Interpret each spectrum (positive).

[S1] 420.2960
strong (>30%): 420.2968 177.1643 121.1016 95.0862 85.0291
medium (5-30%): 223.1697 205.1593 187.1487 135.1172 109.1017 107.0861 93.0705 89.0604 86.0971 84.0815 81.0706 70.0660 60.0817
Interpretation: Candidate ion formulas, none certain: C21H42NO7+ 0.83. Assuming C21H42NO7+: fragments: 223.1697 C14H23O2+, 205.1593 C14H21O+, 187.1487 C14H19+, 177.1643 C13H21+, 135.1172 C10H15+, 121.1016 C9H13+, 109.1017 C8H13+, 107.0861 C8H11+, 95.0862 C7H11+, 93.0705 C7H9+, 89.0604 C4H9O2+, 85.0291 C4H5O2+, 81.0706 C6H9+. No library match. It comes off at 9.3 min.

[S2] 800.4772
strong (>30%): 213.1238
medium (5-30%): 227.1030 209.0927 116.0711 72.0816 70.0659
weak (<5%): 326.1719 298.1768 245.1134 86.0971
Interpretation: Small ions: 116.0711 C5H10NO2+, 72.0816 C4H10N+, 70.0659 C4H8N+. Formula: undetermined. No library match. It comes off at 9.5 min.

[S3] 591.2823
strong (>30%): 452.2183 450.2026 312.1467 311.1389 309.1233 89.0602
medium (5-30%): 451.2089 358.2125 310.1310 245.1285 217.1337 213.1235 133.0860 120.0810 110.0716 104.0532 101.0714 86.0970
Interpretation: Small ions: 120.0810 C8H10N+, 110.0716 C5H8N3+, 101.0714 C4H9N2O+, 89.0602 C4H9O2+, 86.0970 C5H12N+. Candidate ion formulas, none certain: C32H39N4O7+ 0.14. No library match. It comes off at 9.3 min.

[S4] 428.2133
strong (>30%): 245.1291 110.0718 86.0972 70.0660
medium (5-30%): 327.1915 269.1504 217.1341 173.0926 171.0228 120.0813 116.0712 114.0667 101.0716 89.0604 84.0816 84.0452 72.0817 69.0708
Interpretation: Small ions: 173.0926 C7H13N2O3+, 120.0813 C8H10N+, 116.0712 C5H10NO2+, 114.0667 C4H8N3O+, 110.0718 C5H8N3+, 101.0716 C4H9N2O+, 89.0604 C4H9O2+, 86.0972 C5H12N+, 84.0816 C5H10N+, 84.0452 C4H6NO+, 72.0817 C4H10N+, 70.0660 C4H8N+, 69.0708 C5H9+. Formula: undetermined. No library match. It comes off at 9.4 min.

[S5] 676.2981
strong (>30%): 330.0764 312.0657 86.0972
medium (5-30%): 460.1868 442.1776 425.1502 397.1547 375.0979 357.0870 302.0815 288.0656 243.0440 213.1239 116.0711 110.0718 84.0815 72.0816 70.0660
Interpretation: Small ions: 116.0711 C5H10NO2+, 110.0718 C5H8N3+, 86.0972 C5H12N+, 84.0815 C5H10N+, 72.0816 C4H10N+, 70.0660 C4H8N+. Formula: undetermined. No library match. It comes off at 9.5 min.

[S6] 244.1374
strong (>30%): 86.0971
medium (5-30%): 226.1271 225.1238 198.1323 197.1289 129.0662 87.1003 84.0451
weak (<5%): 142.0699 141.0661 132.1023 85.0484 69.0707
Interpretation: C11H19N2O4+; most likely C11H18N2O4 as [M+H]+. No structure assigned. The selected precursor is its M+1 isotope peak. (p = 0.78). It comes off at 9.5 min.

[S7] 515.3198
strong (>30%): 86.0971 [C5H12N+] 72.0816 [C4H10N+] 70.0660 [C4H8N+]
medium (5-30%): 244.0933 [C9H14N3O5+] 228.1348 [C10H18N3O3+] 213.1601 [C11H21N2O2+] 189.1239 [C8H17N2O3+] 187.0719 [C7H11N2O4+] 186.1241 [C8H16N3O2+] 185.1654 [C10H21N2O+] 173.0925 [C7H13N2O3+] 171.1132 [C8H15N2O2+] 169.0613 [C7H9N2O3+] 129.1027 [C6H13N2O+] 120.0812 [C8H10N+] 116.0711 [C5H10NO2+] 110.0718 [C5H8N3+] 84.0815 [C5H10N+]
Interpretation: C23H43N6O7+; most likely C23H42N6O7 as [M+H]+. No structure assigned. This scan alone may not settle the call. (p = 0.90). It comes off at 9.1 min.

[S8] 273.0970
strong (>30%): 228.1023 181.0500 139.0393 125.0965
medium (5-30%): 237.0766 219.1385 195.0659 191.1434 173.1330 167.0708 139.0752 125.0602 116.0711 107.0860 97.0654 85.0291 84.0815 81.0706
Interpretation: Mass differences fit 2 H2O to 237.0766, C6H8O6 to 97.0654. Small ions: 125.0602 C7H9O2+, 116.0711 C5H10NO2+, 107.0860 C8H11+, 97.0654 C6H9O+, 85.0291 C4H5O2+, 84.0815 C5H10N+, 81.0706 C6H9+. Formula: undetermined. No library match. It comes off at 9.6 min.

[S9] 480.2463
strong (>30%): 72.0816 [C4H10N+]
medium (5-30%): 223.1081 [C11H15N2O3+] 213.1239 [C10H17N2O3+] 166.0865 [C9H12NO2+] 159.0768 [C6H11N2O3+] 157.0974 [C7H13N2O2+] 156.0771 [C6H10N3O2+] 129.1027 [C6H13N2O+] 120.0812 [C8H10N+] 116.0711 [C5H10NO2+] 110.0718 [C5H8N3+] 86.0971 [C5H12N+] 84.0815 [C5H10N+] 74.0608 [C3H8NO+] 70.0660 [C4H8N+]
weak (<5%): 177.1026 [C10H13N2O+] 114.0667 [C4H8N3O+] 84.0451 [C4H6NO+]
Interpretation: The ion is C22H34N5O7+. Likely class: Polypeptides. This scan alone may not settle the call. (p = 0.93). It comes off at 9.1 min.

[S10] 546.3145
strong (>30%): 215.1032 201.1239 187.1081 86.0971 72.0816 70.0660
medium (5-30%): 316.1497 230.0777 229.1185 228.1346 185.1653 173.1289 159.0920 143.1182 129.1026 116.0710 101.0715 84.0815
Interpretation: Small ions: 159.0920 C10H11N2+, 116.0710 C5H10NO2+, 101.0715 C4H9N2O+, 86.0971 C5H12N+, 84.0815 C5H10N+, 72.0816 C4H10N+, 70.0660 C4H8N+. Candidate ion formulas, none certain: C24H44N5O9+ 0.12. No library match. It comes off at 9.2 min.

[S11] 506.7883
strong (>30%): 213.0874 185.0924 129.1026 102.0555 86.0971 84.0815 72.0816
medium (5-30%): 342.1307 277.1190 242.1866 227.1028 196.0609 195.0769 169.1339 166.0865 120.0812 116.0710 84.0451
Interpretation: Small ions: 120.0812 C8H10N+, 116.0710 C5H10NO2+, 102.0555 C4H8NO2+, 86.0971 C5H12N+, 84.0815 C5H10N+, 84.0451 C4H6NO+, 72.0816 C4H10N+. Formula: undetermined. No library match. It comes off at 9.1 min.

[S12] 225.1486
strong (>30%): 123.1172 [C9H15+ (C4H6O3 lost)] 85.0291 [C4H5O2+ (C9H16O lost)]
medium (5-30%): 208.0069 207.1381 [C13H19O2+ (H2O lost)] 183.0655 179.0703 165.0912 [C10H13O2+ (C3H8O lost)] 161.0965 [C11H13O+ (C2H8O2 lost)] 149.0964 [C10H13O+ (C3H8O2 lost)] 147.0807 [C10H11O+ (C3H10O2 lost)] 125.0602 [C7H9O2+ (C6H12O lost)] 123.0811 [C8H11O+ (C5H10O2 lost)] 121.1015 [C9H13+ (C4H8O3 lost)] 119.0860 [C9H11+ (C4H10O3 lost)] 109.1017 [C8H13+ (C5H8O3 lost)] 105.0705 [C8H9+ (C5H12O3 lost)] 95.0862 [C7H11+ (C6H10O3 lost)] 81.0706 [C6H9+ (C7H12O3 lost)]
Interpretation: C13H21O3+; most likely C13H20O3 as [M+H]+. No structure assigned. (p = 0.89). It comes off at 9.6 min.

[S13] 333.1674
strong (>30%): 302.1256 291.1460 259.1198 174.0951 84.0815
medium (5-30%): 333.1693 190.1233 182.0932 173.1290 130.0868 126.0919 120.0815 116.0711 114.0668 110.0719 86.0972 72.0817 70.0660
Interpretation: Mass differences fit CH5N to 302.1256. Small ions: 130.0868 C6H12NO2+, 126.0919 C7H12NO+, 120.0815 C8H10N+, 116.0711 C5H10NO2+, 86.0972 C5H12N+, 84.0815 C5H10N+, 72.0817 C4H10N+, 70.0660 C4H8N+. Formula: undetermined. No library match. It comes off at 9.3 min.

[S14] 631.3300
strong (>30%): 272.1250 [C11H18N3O5+] 86.0972 [C5H12N+] 72.0816 [C4H10N+]
medium (5-30%): 302.0993 244.1297 [C10H18N3O4+] 243.1345 [C11H19N2O4+] 229.1187 [C10H17N2O4+] 215.1396 [C10H19N2O3+] 213.1239 [C10H17N2O3+] 201.1241 [C9H17N2O3+] 183.1133 [C9H15N2O2+] 173.0563 [C6H9N2O4+] 129.1028 [C6H13N2O+] 120.0814 [C8H10N+] 116.0712 [C5H10NO2+] 110.0718 [C5H8N3+] 84.0815 [C5H10N+] 70.0660 [C4H8N+]
Interpretation: C27H47N6O11+; most likely C27H46N6O11 as [M+H]+. No structure assigned. This scan alone may not settle the call. (p = 0.86). It comes off at 9.5 min.

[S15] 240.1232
strong (>30%): 240.1233 [C12H18NO4+ precursor] 126.0554 [C6H8NO2+ (C6H10O2 lost)]
medium (5-30%): 222.0226 204.0121 194.1180 [C11H16NO2+ (CH2O2 lost)] 194.0277 185.1492 177.0665 124.0398 [C6H6NO2+ (C6H12O2 lost)]
weak (<5%): 222.1128 [C12H16NO3+ (H2O lost)] 176.0169 173.1494 171.1514 166.0596 165.0548 [C9H9O3+ (C3H9NO lost)] 84.0815 [C5H10N+ (C7H8O4 lost)] 73.0294 [C3H5O2+ (C9H13NO2 lost)] 69.0707 [C5H9+ (C7H9NO4 lost)]
Interpretation: C12H18NO4+; most likely C12H17NO4 as [M+H]+. No structure assigned. (p = 0.87). It comes off at 9.5 min.

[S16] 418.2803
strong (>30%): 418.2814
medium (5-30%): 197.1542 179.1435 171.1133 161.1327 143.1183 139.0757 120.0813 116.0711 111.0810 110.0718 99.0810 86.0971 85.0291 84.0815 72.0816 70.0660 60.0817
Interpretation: Small ions: 161.1327 C12H17+, 120.0813 C8H10N+, 116.0711 C5H10NO2+, 111.0810 C7H11O+, 110.0718 C5H8N3+, 99.0810 C6H11O+, 86.0971 C5H12N+, 85.0291 C4H5O2+, 84.0815 C5H10N+, 72.0816 C4H10N+, 70.0660 C4H8N+, 60.0817 C3H10N+. Formula: undetermined. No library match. It comes off at 9.3 min.

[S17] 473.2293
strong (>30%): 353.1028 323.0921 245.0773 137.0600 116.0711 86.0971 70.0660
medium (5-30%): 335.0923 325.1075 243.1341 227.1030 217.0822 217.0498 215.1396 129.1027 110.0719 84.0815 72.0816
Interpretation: Small ions: 116.0711 C5H10NO2+, 86.0971 C5H12N+, 84.0815 C5H10N+, 72.0816 C4H10N+, 70.0660 C4H8N+. Formula: undetermined. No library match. It comes off at 9.3 min.

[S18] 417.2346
strong (>30%): 274.1277 [C10H18N4O5+•] 273.1241 [C15H17N2O3+ (C3H16N2O4 lost)] 201.1240 [C9H17N2O3+] 171.1132 [C8H15N2O2+] 143.1183 [C7H15N2O+] 86.0971 [C5H12N+] 72.0816 [C4H10N+] 70.0660 [C4H8N+]
medium (5-30%): 399.3231 381.3123 364.2852 247.1294 [C10H19N2O5+ (C8H14N2O2 lost)] 187.1082 [C8H15N2O3+] 132.1023 [C6H14NO2+] 116.0711 [C5H10NO2+] 110.0718 [C5H8N3+] 85.0292 [C4H5O2+] 84.0815 [C5H10N+]
Interpretation: Tentative composition C18H33N4O7+. (p = 0.61). It comes off at 9.3 min.

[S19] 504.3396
strong (>30%): 300.2289 [C15H30N3O3+] 256.1297 [C11H18N3O4+] 187.1082 [C8H15N2O3+] 173.1290 [C8H17N2O2+] 159.1131 [C7H15N2O2+] 118.1231 [C6H16NO+] 86.0971 [C5H12N+]
medium (5-30%): 274.1403 [C11H20N3O5+] 231.2072 [C12H27N2O2+] 213.1968 [C12H25N2O+] 156.0771 [C6H10N3O2+] 120.0813 [C8H10N+] 116.0711 [C5H10NO2+] 114.0666 [C4H8N3O+] 110.0718 [C5H8N3+] 84.0815 [C5H10N+] 72.0816 [C4H10N+] 70.0660 [C4H8N+]
Interpretation: Tentative composition C23H46N5O7+. (p = 0.76). It comes off at 9.6 min.

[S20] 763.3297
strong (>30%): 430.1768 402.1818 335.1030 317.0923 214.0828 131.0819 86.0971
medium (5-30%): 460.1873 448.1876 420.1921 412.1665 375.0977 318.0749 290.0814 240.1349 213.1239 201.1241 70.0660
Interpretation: Small ions: 131.0819 C5H11N2O2+, 86.0971 C5H12N+, 70.0660 C4H8N+. Formula: undetermined. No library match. It comes off at 9.4 min.

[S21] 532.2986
strong (>30%): 201.1239 [C9H17N2O3+] 171.1131 [C8H15N2O2+] 143.1182 [C7H15N2O+] 86.0971 [C5H12N+]
medium (5-30%): 302.0988 [C11H16N3O7+] 233.1499 [C10H21N2O4+] 229.1185 [C10H17N2O4+] 215.1394 [C10H19N2O3+] 187.1445 [C9H19N2O2+] 187.0718 [C7H11N2O4+] 186.1240 [C8H16N3O2+] 159.0768 [C6H11N2O3+] 132.1023 [C6H14NO2+] 129.1027 [C6H13N2O+] 116.0710 [C5H10NO2+] 110.0718 [C5H8N3+] 102.0555 [C4H8NO2+] 84.0815 [C5H10N+]
Interpretation: C23H42N5O9+; most likely C23H41N5O9 as [M+H]+. No structure assigned. (p = 0.75). It comes off at 9.2 min.

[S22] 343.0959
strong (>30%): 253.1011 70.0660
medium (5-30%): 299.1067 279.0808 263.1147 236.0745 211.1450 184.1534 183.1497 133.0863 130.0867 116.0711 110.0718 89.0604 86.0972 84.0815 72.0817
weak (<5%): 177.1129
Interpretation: Mass differences fit CO2 to 299.1067. Candidate ion formulas, none certain: C14H19N2O6S+ 0.53. Top candidate: [M+H]+ of C14H18N2O6S. Assuming C14H19N2O6S+: assigned ions: 299.1067 C13H19N2O4S+, 279.0808 C13H15N2O3S+, 253.1011 C12H17N2O2S+, 236.0745 C12H14NO2S+, 211.1450 C11H19N2O2+, 133.0863 C6H13O3+, 130.0867 C6H12NO2+, 116.0711 C5H10NO2+, 89.0604 C4H9O2+, 86.0972 C5H12N+, 84.0815 C5H10N+, 72.0817 C4H10N+, 70.0660 C4H8N+. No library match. It comes off at 9.3 min.

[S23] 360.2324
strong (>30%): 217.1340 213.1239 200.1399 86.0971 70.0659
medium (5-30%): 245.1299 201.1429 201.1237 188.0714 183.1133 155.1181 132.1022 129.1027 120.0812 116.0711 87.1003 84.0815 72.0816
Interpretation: Small ions: 120.0812 C8H10N+, 116.0711 C5H10NO2+, 86.0971 C5H12N+, 84.0815 C5H10N+, 72.0816 C4H10N+, 70.0659 C4H8N+. Candidate ion formulas, none certain: C17H34N3O3S+ 0.11. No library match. It comes off at 9.1 min.

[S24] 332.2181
strong (>30%): 173.1289 [C8H17N2O2+ (C7H13NO3 lost)] 86.0971 [C5H12N+]
medium (5-30%): 201.1239 [C9H17N2O3+ (C6H13NO2 lost)] 190.1231 [C12H16NO+ (C3H14N2O4 lost)] 189.1128 [C9H17O4+ (C6H13N3O lost)] 182.0931 [C8H12N3O2+ (C7H18O3 lost)] 171.1020 [C9H15O3+ (C6H15N3O2 lost)] 151.1121 [C10H15O+ (C5H15N3O4 lost)] 125.0966 [C8H13O+] 116.0712 [C5H10NO2+] 110.0719 [C5H8N3+] 87.0561 [C3H7N2O+] 85.0291 [C4H5O2+] 84.0815 [C5H10N+] 72.0816 [C4H10N+] 70.0660 [C4H8N+]
weak (<5%): 196.0610 120.0813 [C8H10N+]
Interpretation: C15H30N3O5+; most likely C15H29N3O5 as [M+H]+. No structure assigned. (p = 0.83). It comes off at 9.2 min.

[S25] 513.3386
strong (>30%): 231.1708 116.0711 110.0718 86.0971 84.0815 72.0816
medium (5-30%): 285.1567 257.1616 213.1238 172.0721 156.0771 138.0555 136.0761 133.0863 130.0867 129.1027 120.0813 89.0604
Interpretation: Small ions: 172.0721 C6H10N3O3+, 156.0771 C6H10N3O2+, 138.0555 C7H8NO2+, 120.0813 C8H10N+, 116.0711 C5H10NO2+, 110.0718 C5H8N3+, 89.0604 C4H9O2+, 86.0971 C5H12N+, 84.0815 C5H10N+, 72.0816 C4H10N+. Formula: undetermined. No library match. It comes off at 9.1 min.

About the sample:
Sample origin: Mus musculus
Mass spectrometer: Q-Exactive
Study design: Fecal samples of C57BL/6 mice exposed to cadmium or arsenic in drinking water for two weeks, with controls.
This injection: method: nanoLC Q-Exactive positive DDA; medium: drinking water; time: 2 weeks exposure; material: feces; strain: C57BL/6
Title: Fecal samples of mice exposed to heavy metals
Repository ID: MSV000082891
